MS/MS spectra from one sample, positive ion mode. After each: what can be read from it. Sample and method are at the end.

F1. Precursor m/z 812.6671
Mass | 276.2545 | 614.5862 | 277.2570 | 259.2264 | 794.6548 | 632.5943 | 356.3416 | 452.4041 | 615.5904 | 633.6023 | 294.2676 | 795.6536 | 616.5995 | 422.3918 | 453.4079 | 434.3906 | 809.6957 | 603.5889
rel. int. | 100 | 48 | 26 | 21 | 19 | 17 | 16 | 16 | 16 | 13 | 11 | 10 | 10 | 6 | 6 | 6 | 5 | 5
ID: Best ion formula, uncertain: C47H90NO9+. RT = 11.2 min

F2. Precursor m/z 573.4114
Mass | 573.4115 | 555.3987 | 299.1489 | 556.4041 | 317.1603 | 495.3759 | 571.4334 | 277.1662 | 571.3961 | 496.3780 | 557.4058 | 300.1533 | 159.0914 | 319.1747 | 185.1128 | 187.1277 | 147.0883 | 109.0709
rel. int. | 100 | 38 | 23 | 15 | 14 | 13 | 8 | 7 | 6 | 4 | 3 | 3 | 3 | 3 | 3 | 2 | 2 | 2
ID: Precursor loses H2O to 555.3987. Low-mass fragments fit 159.0914 C10H11N2+. No formula scored well. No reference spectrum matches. RT = 9.6 min

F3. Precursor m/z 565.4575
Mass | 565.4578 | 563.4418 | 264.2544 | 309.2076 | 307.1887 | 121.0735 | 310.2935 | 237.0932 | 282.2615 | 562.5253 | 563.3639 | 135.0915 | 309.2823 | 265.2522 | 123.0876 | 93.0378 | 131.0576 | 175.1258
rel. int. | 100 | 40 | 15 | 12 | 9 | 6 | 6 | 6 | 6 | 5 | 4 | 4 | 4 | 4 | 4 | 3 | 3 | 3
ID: Low-mass fragments fit 135.0915 C8H11N2+. No formula scored well. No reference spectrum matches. RT = 11.3 min

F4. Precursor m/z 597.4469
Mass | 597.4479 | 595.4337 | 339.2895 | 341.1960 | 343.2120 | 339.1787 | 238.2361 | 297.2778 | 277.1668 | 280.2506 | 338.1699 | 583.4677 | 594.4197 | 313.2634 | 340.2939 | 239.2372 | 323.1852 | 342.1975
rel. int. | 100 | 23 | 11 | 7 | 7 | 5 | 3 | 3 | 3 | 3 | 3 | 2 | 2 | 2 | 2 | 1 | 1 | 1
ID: Tentative formulas, best first: C33H61N2O7+, score 0.20. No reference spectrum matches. RT = 9.8 min

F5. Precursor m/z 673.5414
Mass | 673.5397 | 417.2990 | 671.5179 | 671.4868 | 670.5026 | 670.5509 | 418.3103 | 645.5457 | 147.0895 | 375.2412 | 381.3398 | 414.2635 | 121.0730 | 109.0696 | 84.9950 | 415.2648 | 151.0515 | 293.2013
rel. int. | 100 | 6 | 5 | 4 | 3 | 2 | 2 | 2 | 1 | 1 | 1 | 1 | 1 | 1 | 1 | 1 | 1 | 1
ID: Best ion formula, uncertain: C42H73O6+. RT = 10.5 min

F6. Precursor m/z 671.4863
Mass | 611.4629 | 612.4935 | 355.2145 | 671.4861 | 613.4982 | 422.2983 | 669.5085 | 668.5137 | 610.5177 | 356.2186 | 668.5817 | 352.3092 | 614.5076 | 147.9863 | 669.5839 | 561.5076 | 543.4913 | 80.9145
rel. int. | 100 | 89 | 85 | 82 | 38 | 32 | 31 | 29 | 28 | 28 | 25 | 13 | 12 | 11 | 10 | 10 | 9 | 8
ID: Likely formula C39H68O7 ([M+Na]+, ion C39H68NaO7+). RT = 10.0 min

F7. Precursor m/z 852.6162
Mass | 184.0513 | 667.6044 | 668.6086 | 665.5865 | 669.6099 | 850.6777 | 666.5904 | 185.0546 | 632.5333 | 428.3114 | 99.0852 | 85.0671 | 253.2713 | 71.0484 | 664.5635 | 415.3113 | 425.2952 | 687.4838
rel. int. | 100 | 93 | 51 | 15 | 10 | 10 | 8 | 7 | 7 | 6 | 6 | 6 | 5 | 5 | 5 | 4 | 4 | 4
label | - | C45H79O3+ | C41H83NO3P+ | - | - | - | - | - | - | - | - | - | - | C4H7O+ | C37H79NO6P+ | - | - | -
ID: Best ion formula, uncertain: C48H87NO9P+. Estimated probability 0.52. RT = 9.5 min

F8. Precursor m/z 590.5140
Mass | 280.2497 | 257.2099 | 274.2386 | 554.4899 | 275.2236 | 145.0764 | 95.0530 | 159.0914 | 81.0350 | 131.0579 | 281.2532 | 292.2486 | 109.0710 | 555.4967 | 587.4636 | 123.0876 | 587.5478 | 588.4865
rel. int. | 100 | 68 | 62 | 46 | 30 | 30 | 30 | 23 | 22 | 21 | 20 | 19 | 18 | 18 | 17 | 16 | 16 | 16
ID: Low-mass fragments fit 159.0914 C10H11N2+, 145.0764 C9H9N2+. No formula scored well. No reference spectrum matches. RT = 10.0 min

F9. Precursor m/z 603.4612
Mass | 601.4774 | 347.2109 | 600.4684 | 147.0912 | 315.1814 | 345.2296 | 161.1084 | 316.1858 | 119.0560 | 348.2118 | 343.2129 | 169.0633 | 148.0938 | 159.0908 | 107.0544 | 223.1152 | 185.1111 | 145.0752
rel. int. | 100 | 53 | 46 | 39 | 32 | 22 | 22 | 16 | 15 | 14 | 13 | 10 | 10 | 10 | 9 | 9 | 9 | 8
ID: No formula scored well. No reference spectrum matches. RT = 10.2 min

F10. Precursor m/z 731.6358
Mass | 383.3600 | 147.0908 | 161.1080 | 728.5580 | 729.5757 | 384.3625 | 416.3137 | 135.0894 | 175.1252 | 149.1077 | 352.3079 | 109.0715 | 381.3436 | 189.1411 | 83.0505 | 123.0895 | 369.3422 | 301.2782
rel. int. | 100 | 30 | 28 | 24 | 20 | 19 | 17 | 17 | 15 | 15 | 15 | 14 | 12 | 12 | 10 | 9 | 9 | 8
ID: Low-mass fragments fit 149.1077 C9H13N2+. No formula scored well. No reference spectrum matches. RT = 10.4 min

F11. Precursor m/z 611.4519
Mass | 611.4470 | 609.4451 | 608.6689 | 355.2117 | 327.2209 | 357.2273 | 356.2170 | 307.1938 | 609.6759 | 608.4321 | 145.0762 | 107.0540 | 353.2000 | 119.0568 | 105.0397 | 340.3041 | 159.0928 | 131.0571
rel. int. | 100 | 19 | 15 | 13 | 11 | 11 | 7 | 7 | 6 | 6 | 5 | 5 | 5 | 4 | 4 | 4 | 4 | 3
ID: Low-mass fragments fit 145.0762 C9H9N2+. No formula scored well. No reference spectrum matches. RT = 10.4 min

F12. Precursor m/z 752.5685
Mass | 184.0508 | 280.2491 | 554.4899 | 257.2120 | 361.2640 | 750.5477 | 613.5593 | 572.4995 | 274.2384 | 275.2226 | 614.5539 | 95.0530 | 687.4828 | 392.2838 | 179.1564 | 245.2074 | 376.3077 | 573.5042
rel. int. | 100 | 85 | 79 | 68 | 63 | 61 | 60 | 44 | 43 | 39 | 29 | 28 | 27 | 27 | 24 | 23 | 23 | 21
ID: Best ion formula, uncertain: C43H78NO9+. RT = 9.4 min

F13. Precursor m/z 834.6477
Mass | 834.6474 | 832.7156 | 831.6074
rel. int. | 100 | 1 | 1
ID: Best ion formula, uncertain: C47H89NNaO9+. Another ion of the same compound would help confirm this. RT = 11.2 min

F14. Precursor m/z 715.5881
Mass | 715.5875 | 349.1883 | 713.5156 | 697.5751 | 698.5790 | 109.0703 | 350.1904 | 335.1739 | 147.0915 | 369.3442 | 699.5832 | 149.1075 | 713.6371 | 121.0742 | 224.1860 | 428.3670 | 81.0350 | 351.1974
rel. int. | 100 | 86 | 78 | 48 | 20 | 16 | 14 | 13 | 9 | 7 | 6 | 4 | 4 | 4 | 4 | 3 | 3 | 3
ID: Best ion formula, uncertain: C45H79O6+. A better scan would help confirm this. RT = 11.5 min

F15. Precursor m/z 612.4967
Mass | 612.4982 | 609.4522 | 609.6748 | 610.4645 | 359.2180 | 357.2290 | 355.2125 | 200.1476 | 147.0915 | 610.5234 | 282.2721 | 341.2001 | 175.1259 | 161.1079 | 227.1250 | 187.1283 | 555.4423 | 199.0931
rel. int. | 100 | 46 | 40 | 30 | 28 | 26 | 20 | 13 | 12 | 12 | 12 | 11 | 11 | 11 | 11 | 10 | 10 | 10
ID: Low-mass fragments fit 161.1079 C10H13N2+. No formula scored well. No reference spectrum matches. RT = 10.1 min

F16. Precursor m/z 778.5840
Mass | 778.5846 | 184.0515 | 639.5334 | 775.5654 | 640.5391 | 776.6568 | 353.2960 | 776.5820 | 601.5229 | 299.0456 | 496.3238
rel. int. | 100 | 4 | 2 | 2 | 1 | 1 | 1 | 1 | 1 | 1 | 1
label | precursor | C12H8O2+• | - | - | C40H73NaO4+• | - | - | - | - | - | C25H47NNaO7+
ID: Best ion formula, uncertain: C43H81NNaO9+. Another ion of the same compound would help confirm this. Estimated probability 0.70. RT = 9.9 min

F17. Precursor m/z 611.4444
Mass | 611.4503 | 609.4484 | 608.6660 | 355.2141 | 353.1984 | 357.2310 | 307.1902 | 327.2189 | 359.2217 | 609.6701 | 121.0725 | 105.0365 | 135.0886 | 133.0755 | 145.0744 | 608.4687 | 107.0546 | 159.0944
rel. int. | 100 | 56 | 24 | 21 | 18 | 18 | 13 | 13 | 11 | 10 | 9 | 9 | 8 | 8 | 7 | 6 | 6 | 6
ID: Low-mass fragments fit 133.0755 C8H9N2+. No formula scored well. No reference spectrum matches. RT = 10.4 min

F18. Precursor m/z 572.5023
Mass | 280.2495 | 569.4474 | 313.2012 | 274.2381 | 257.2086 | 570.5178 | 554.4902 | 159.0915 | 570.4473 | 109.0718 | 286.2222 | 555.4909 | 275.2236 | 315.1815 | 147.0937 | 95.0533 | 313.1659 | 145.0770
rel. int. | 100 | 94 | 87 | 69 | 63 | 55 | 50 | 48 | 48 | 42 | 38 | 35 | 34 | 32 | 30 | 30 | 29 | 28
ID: Precursor loses H2O to 554.4902. Low-mass fragments fit 159.0915 C10H11N2+. No formula scored well. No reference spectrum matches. RT = 10.0 min

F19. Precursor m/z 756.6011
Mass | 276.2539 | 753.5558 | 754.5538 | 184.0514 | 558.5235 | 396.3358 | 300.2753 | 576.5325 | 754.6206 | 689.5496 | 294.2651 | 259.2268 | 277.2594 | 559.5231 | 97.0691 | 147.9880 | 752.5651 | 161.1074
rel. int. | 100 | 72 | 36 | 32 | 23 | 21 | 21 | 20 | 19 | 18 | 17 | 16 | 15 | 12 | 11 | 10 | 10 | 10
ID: Best ion formula, uncertain: C43H82NO9+. A better scan would help confirm this. RT = 9.9 min

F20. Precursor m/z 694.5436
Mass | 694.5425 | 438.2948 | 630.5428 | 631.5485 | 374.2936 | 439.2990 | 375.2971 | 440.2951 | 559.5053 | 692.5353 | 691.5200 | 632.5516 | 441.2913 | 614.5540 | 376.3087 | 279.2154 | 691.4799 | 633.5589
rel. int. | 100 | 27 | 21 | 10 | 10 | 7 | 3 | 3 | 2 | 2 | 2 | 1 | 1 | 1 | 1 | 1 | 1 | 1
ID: Likely inorganic or metal-containing ion. A better scan would help confirm this. Estimated probability 0.76. RT = 10.7 min

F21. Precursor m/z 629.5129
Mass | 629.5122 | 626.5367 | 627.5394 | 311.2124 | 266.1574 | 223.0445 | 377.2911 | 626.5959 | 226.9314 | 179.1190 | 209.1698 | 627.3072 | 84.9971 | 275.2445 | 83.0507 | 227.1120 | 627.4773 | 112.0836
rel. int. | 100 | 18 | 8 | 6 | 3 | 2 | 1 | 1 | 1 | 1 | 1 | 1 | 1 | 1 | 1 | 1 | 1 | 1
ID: Likely inorganic or metal-containing ion. Estimated probability 0.80. RT = 11.8 min

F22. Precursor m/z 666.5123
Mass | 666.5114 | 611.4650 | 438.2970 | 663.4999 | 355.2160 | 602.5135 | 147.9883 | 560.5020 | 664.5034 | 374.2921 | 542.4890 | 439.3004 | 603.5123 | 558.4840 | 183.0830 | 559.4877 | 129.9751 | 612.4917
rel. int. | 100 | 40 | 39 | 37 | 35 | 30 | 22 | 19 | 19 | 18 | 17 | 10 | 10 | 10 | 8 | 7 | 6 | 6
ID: No formula scored well. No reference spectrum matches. RT = 10.0 min

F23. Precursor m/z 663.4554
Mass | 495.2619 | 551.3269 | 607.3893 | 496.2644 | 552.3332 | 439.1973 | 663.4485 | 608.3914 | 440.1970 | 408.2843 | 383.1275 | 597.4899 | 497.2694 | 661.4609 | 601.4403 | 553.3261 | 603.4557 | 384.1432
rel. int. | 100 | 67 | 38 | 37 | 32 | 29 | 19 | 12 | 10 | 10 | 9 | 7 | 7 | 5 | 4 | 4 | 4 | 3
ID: Ion formula C42H64O4P+; adduct and structure open. A better scan would help confirm this. RT = 11.1 min

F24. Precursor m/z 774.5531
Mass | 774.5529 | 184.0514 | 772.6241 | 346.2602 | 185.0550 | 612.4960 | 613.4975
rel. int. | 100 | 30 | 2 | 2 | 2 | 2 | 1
label | precursor | C12H8O2+• | - | - | - | C37H67NNaO4+ | -
ID: Likely the lipid HexCer 37:4;O3 (C43H77NO9, [M+Na]+). A better scan would help confirm this. Estimated probability 0.74. RT = 9.4 min

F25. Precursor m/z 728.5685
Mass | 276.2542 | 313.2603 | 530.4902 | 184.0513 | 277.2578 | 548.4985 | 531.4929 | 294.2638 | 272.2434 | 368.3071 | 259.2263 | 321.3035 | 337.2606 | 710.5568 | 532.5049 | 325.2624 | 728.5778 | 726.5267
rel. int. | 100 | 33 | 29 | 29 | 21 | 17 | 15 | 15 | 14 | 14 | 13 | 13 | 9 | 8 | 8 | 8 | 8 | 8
label | C15H34NO3+ | - | - | C12H8O2+• | - | - | C39H63+ | - | - | C26H40O+• | C15H31O3+ | - | - | C41H76NO8+ (H2O lost) | - | - | - | -
ID: Likely the lipid HexCer 35:2;O3 (C41H77NO9, [M+H]+). Estimated probability 0.78. RT = 9.3 min

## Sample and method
Source: Sarcophyton glaucum
Acquired on: maXis
Run details: material: soft coral crude extract; setting: Short Drop-Off; strain: S. glaucum clade F; latitude and longitude as deposited: 7.27 N, 134.53 E; method: C18 reverse phase, ESI positive, maXis; extract: dichloromethane-methanol (1:1)
Title: Sarcophyton coral samples from Palau
Tags: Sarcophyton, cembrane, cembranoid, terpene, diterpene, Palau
